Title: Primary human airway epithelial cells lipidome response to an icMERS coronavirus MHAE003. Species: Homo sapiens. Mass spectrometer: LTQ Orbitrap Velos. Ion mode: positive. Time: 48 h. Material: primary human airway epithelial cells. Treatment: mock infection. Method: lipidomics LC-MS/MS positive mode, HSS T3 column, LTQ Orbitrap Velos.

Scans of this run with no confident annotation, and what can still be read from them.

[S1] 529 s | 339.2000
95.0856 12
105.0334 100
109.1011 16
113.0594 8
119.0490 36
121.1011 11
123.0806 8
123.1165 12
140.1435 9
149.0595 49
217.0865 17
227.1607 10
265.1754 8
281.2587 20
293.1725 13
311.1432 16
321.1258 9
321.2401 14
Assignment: Small ions: 140.1435 C9H18N+, 123.1165 C9H15+, 121.1011 C9H13+, 109.1011 C8H13+, 95.0856 C7H11+.

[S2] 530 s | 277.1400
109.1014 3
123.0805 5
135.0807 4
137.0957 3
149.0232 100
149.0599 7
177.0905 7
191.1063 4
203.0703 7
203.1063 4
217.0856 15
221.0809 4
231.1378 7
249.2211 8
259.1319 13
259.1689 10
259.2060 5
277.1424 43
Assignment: Ion C16H21O4+, likely [M+H]+ of C16H20O4; structure open. (p = 0.74).
Annotated peaks: 123.0805 C8H11O+; 149.0232 C8H5O3+; 149.0599 C9H9O2+; 177.0905 C11H13O2+; 191.1063 C12H15O2+ (loss of C4H6O2); 203.0703 C12H11O3+ (loss of C4H10O); 217.0856 C13H13O3+ (loss of C3H8O); 221.0809 C12H13O4+ (loss of C4H8); 231.1378 C15H19O2+ (loss of CH2O2); 259.1319 C16H19O3+ (loss of H2O); 277.1424 precursor

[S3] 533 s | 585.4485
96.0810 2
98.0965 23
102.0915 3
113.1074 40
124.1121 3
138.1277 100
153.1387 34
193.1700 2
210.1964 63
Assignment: Small ions: 153.1387 C9H17N2+, 138.1277 C9H16N+, 113.1074 C6H13N2+, 98.0965 C6H12N+.
